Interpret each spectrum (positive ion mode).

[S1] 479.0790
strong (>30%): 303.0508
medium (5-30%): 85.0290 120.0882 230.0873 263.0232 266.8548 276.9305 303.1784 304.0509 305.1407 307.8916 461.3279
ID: Fragments: 303.0508 C15H11O7+, 263.0232 C5H11O12+, 85.0290 C4H5O2+. [M+H]+ of C21H18O13; a weak lead is Quercetin-3-O-glucuronide, O=C(O)C1OC(Oc2c(-c3ccc(O)c(O)c3)oc3cc(O)cc(O)c3c2=O)C(O)C(O)C1O or something close to it. RT = 3.3 min.
Candidates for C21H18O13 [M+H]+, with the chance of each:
  Quercetin-3-O-glucuronide, O=C(O)C1OC(Oc2c(-c3ccc(O)c(O)c3)oc3cc(O)cc(O)c3c2=O)C(O)C(O)C1O, p=0.39
  none of these, p=0.61

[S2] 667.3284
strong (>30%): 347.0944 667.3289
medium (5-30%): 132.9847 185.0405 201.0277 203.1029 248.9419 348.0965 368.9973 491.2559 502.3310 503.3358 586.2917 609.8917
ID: Fragments: 203.1029 C11H16NaO2+, 185.0405 C6H10NaO5+. Ion formula probably C32H52NaO13+. RT = 3.4 min

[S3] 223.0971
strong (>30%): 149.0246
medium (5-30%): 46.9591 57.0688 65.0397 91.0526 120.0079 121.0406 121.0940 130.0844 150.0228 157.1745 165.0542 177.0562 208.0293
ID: Ion formula probably C12H15O4+. A better scan would help confirm this. RT = 3.7 min

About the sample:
Sample origin: Nepenthes x ventrata
Instrument: Bruker Daltonics maXis series
Preparation in this study: Tissue powder extracted with MeOH:ammonium acetate buffer (polar) or MTBE:MeOH:water (lipid); UPLC-ESI-qTOF (Bruker maXis), positive mode, data-dependent MS/MS; polar extracts injected concentrated and 1:10 diluted.
Extract: non-polar (MTBE)
Method: diluted 1:10 injection, positive mode
Material: leaf blade
Time: 72 h
Treatment: untreated (no prey)
Data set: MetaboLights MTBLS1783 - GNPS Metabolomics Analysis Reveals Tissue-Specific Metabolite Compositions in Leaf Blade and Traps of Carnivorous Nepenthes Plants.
Keywords: GNPS Metabolomics MetaboLights
Repository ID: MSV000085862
